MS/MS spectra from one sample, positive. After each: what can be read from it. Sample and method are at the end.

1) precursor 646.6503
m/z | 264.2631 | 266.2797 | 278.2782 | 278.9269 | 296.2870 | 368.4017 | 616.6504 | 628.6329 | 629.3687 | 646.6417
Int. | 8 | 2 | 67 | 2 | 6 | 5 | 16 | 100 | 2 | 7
Ion formula probably C43H84NO2+. A better scan would help confirm this. Retention 1534 s.

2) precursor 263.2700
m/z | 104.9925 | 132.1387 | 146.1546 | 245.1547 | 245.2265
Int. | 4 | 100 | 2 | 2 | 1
annotation | - | C7H18NO+ loss of C7H17NO | - | - | -
Ion formula probably C14H35N2O2+. Retention 1537 s.

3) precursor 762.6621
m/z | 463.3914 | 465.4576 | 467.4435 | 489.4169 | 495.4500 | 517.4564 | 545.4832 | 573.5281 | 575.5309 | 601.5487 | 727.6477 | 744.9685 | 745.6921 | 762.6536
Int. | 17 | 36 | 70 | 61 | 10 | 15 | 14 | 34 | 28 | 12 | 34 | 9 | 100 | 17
Composition C47H88NO6+; not identified further. A better scan would help confirm this. Retention 1540 s.

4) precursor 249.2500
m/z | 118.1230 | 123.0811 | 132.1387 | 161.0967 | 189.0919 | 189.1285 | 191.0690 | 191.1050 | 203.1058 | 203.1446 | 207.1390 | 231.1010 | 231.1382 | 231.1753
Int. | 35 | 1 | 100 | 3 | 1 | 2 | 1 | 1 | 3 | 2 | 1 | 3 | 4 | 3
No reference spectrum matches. Formula: undetermined. Retention 1542 s.

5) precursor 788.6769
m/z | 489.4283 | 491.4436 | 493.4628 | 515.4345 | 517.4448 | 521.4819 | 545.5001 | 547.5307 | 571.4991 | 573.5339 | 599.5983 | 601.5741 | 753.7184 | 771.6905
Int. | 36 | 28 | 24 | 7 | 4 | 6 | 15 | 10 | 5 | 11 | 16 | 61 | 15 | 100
Ion formula probably C49H90NO6+. A better scan would help confirm this. Retention 1546 s.

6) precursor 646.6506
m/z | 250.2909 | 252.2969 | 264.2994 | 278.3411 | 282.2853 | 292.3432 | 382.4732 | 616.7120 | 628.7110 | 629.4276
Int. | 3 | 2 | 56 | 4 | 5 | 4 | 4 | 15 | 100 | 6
Composition C43H84NO2+; not identified further. A better scan would help confirm this. Much of the strong signal is not assigned to this ion. Retention 1547 s.

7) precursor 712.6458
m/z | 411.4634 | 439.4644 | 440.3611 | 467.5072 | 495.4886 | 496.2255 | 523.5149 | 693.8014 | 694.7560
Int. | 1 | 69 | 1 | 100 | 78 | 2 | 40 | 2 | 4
Ion formula probably C43H86NO6+. A better scan would help confirm this. Retention 1556 s.

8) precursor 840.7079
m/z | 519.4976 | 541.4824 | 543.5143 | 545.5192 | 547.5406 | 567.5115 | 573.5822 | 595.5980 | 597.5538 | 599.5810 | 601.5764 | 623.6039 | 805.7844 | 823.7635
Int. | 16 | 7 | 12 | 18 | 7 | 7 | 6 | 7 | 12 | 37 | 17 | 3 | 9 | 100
Composition C53H94NO6+; not identified further. A better scan would help confirm this. Retention 1559 s.

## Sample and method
Organism or sample type: Homo sapiens
Mass spectrometer: LTQ Velos ETD
Sample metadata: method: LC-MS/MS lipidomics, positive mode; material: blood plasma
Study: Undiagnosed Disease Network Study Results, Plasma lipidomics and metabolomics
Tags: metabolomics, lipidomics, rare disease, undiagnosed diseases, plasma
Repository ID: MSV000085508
